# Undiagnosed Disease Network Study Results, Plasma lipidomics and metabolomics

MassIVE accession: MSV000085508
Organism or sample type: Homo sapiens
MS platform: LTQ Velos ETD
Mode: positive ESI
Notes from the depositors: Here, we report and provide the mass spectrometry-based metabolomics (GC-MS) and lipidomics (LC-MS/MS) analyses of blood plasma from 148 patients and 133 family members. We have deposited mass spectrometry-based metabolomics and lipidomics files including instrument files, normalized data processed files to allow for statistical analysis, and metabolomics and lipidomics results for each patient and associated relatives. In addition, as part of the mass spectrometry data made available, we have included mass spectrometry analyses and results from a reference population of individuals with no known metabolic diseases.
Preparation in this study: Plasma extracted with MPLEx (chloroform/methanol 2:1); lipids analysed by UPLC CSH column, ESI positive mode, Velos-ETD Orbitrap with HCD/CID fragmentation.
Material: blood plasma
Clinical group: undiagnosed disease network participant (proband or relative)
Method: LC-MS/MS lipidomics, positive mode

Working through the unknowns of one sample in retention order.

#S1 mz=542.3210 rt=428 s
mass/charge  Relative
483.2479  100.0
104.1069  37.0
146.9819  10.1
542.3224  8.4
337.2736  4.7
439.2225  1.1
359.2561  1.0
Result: Likely formula C26H50NO7P ([M+Na]+, ion C26H50NNaO7P+). Likely class: Glycerophospholipids.
Assigned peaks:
- 104.1069 = C5H14NO+
- 146.9819 = C2H5NaO4P+
- 337.2736 = C21H37O3+
- 483.2479 = C23H41NaO7P+ (loss of C3H9N)
- 542.3224 = C26H50NNaO7P+ (precursor)

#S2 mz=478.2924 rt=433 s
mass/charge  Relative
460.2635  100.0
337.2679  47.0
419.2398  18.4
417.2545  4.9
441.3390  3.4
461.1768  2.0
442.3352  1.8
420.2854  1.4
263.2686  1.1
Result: Composition C23H45NO7P+; not identified further. A better scan would help confirm this. Some main peaks are unassigned, so the spectrum may be mixed.

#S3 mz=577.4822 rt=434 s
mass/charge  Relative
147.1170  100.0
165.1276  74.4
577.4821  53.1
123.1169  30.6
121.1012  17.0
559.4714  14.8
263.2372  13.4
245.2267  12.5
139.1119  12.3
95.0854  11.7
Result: Ion formula probably C36H65O5+. A better scan would help confirm this.
Assigned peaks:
- 95.0854 = C7H11+
- 121.1012 = C9H13+
- 123.1169 = C9H15+
- 139.1119 = C9H15O+
- 147.1170 = C11H15+
- 165.1276 = C11H17O+
- 245.2267 = C18H29+
- 263.2372 = C18H31O+
- 559.4714 = C36H63O4+ (loss of H2O)
- 577.4821 = C36H65O5+ (precursor)
